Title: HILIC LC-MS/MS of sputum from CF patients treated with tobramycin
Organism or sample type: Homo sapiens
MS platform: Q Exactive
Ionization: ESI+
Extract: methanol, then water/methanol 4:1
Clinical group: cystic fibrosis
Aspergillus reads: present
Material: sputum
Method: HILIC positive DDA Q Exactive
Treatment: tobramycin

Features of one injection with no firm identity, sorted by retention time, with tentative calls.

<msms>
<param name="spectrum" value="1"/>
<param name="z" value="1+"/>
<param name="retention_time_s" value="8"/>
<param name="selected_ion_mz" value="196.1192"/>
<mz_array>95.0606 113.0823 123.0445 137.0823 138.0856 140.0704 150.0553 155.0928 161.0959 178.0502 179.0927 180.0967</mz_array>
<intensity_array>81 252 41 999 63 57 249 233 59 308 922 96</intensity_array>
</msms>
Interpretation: C8H14N5O+; most likely C8H13N5O as [M+H]+. No structure assigned. Confidence 0.75.
Peak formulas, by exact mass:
179.0927 C8H11N4O+
155.0928 C6H11N4O+
137.0823 C6H9N4+
113.0823 C4H9N4+
95.0606 C5H7N2+

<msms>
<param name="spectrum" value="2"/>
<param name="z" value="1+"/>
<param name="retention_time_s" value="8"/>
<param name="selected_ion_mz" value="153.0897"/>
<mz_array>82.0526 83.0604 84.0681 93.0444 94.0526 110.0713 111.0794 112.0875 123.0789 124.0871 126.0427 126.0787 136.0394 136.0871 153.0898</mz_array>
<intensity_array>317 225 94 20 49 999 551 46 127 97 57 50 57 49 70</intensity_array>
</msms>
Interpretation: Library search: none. Formula: undetermined. Precursor loses CH2O to 123.0789, C2H2O to 111.0794. Low-mass fragments fit 124.0871 C6H10N3+, 110.0713 C5H8N3+, 83.0604 C4H7N2+. Often a marker: 110.0713 (histidine immonium); isomers are possible.

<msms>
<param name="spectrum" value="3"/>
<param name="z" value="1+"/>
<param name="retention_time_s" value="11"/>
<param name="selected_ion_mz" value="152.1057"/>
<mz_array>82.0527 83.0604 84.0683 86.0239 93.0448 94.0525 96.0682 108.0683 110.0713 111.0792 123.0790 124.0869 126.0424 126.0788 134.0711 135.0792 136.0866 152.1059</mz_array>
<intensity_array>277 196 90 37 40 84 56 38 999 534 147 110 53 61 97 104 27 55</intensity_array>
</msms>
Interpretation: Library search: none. Formula: undetermined. Precursor loses NH3 to 135.0792. Low-mass fragments fit 124.0869 C6H10N3+, 110.0713 C5H8N3+, 83.0604 C4H7N2+. Often a marker: 110.0713 (histidine immonium); isomers are possible.

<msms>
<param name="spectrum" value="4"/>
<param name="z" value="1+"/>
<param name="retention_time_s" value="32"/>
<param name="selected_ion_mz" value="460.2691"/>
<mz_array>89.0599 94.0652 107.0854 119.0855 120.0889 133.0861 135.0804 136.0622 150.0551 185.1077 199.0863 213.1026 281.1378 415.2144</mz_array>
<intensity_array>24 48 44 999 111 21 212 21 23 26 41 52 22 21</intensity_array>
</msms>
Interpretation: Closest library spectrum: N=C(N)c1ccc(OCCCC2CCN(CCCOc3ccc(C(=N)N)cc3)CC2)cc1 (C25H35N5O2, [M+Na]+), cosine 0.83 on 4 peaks; too weak to name it. Formula: undetermined. Low-mass fragments fit 135.0804 C9H11O+, 119.0855 C9H11+.

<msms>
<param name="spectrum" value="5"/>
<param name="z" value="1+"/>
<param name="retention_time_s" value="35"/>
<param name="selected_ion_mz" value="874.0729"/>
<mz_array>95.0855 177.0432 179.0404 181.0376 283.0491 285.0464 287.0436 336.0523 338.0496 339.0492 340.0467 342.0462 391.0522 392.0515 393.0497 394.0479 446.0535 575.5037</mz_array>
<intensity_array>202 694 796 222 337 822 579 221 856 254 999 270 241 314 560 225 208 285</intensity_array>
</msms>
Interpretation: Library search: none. Formula: undetermined. Low-mass fragments fit 95.0855 C7H11+.

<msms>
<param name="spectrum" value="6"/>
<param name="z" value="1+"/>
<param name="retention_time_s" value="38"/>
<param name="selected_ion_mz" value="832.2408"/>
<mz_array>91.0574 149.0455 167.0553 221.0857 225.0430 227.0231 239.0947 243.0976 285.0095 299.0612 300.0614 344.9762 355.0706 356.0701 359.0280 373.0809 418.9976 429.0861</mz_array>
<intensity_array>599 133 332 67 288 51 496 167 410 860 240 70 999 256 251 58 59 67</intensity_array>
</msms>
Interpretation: Likely siloxane background ion. Confidence 0.95.

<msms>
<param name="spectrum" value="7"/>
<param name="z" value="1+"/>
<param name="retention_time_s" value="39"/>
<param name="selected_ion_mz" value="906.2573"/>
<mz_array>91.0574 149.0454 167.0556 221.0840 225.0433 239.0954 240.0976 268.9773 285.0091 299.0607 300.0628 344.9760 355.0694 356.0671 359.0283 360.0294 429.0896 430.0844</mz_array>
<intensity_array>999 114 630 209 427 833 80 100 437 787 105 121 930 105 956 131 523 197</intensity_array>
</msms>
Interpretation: Likely siloxane background ion. Confidence 0.95.

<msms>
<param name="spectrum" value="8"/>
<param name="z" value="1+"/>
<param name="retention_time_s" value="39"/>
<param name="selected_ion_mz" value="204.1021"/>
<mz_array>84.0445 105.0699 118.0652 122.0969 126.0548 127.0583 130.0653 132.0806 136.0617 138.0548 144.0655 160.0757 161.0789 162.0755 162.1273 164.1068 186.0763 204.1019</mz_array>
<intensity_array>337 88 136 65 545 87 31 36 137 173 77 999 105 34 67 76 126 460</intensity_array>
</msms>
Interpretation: Ion formula probably C12H14NO2+. Another ion of the same compound would help confirm this. Confidence 0.64.
Peak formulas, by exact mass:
204.1019 C12H14NO2+ precursor
160.0757 C10H10NO+
138.0548 C7H8NO2+
126.0548 C6H8NO2+
122.0969 C8H12N+
118.0652 C8H8N+
105.0699 C8H9+
84.0445 C4H6NO+
